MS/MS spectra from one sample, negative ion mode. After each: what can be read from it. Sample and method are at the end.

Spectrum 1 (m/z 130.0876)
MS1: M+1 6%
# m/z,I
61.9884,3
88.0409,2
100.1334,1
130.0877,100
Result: Ion formula C6H12NO2-; adduct and structure open. RT = 4.8 min CE 40.

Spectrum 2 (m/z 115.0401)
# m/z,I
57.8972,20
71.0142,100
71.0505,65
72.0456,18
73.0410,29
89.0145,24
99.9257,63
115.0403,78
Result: Main product ions: 71.0505 C4H7O-, 71.0142 C3H3O2-. Likely formula C5H8O3 ([M-H]-, ion C5H7O3-). The spectrum may be mixed. RT = 4.8 min CE 40.

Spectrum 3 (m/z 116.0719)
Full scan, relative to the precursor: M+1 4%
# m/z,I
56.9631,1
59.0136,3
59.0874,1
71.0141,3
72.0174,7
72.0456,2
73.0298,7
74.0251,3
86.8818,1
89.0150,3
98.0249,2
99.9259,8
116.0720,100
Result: Fragment formulas: 74.0251 C2H4NO2-, 73.0298 C3H5O2-, 71.0141 C3H3O2-, 59.0136 C2H3O2-. Ion formula C5H10NO2-; adduct and structure open. RT = 5.2 min CE 40.

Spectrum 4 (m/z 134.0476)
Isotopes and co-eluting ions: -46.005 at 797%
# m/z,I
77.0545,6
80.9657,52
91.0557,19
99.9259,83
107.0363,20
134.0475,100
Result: Best ion formula, uncertain: C5H4N5-. Some main peaks are unassigned, so the spectrum may be mixed. RT = 5.2 min CE 40.

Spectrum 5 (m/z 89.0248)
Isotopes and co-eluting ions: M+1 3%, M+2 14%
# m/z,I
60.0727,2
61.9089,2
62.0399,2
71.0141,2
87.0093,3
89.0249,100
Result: Likely formula C3H6O3 ([M-H]-, ion C3H5O3-). RT = 5.2 min CE 40.

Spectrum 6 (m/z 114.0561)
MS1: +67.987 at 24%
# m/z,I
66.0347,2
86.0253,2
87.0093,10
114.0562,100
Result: Best ion formula, uncertain: C5H8NO2-. This scan alone may not settle the call. RT = 4.7 min CE 40.

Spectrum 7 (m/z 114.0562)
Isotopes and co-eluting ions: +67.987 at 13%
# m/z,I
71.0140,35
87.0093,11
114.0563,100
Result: Best ion formula, uncertain: C5H8NO2-. RT = 4.9 min CE 40.

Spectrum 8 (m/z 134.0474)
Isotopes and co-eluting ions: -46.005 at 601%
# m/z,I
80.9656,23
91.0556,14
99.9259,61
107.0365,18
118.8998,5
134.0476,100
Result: Best ion formula, uncertain: C5H4N5-. RT = 4.8 min CE 40.

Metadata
Organism or sample type: Mus musculus
Instrument: Thermo Q Exactive Plus Orbitrap
Dose: 20 ng/mL
Treatment: IL-4
Genotype: wild type
Material: bone marrow-derived macrophages
Time: 16 hours
Project: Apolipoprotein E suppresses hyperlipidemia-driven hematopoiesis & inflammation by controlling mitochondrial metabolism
